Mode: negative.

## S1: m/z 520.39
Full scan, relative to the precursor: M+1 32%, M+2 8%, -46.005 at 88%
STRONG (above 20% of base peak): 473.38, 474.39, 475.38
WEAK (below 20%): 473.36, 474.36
Ion formula probably C28H55O8-. What was isolated is the M+1 isotope of that ion. RT = 665 s

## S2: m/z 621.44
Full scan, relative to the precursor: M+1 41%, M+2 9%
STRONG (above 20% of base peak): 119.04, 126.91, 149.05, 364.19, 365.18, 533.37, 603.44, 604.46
Ion formula probably C36H61O8-. This scan alone may not settle the call. RT = 625 s

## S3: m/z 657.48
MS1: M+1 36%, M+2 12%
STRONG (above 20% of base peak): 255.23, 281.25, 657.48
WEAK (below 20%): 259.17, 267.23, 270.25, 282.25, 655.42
Ion formula probably C40H65O7-. This scan alone may not settle the call. RT = 623 s

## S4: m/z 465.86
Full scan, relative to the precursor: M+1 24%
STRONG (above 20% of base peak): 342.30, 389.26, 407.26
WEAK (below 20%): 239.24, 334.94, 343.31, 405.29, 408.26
Reads as multiply charged ion. Another ion of the same compound would help confirm this. RT = 639 s

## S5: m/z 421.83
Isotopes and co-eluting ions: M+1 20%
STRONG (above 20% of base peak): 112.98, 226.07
Reads as multiply charged ion. Another ion of the same compound would help confirm this. RT = 614 s

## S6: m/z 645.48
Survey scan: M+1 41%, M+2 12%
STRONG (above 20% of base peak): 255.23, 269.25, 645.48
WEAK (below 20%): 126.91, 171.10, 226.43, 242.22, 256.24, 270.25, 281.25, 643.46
Ion formula probably C36H69O7S-. This scan alone may not settle the call. RT = 632 s

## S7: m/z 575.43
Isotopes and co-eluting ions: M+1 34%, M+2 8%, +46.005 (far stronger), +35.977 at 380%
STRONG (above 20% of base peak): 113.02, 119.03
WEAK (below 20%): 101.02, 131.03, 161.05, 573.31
Likely Daucosterol, CCC(CCC(C)C1CCC2C3CC=C4CC(OC5OC(CO)C(O)C(O)C5O)CCC4(C)C3CCC12C)C(C)C or a close isomer (C35H60O6, [M-H]-). Another ion of the same compound would help confirm this. RT = 650 s

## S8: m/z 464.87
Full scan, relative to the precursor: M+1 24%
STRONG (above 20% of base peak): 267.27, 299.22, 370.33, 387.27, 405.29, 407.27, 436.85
Reads as multiply charged ion. Another ion of the same compound would help confirm this. RT = 663 s

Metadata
Source: Asparagopsis taxiformis
Acquired on: Bruker timsTOF
Sample: sampling year: 2021; material: gametophyte thalli; time: Fall; chromatography: Reversed phase; Phenomenex Kinetex C18 (50 x 2.1mm,1.7um); month: 10
Data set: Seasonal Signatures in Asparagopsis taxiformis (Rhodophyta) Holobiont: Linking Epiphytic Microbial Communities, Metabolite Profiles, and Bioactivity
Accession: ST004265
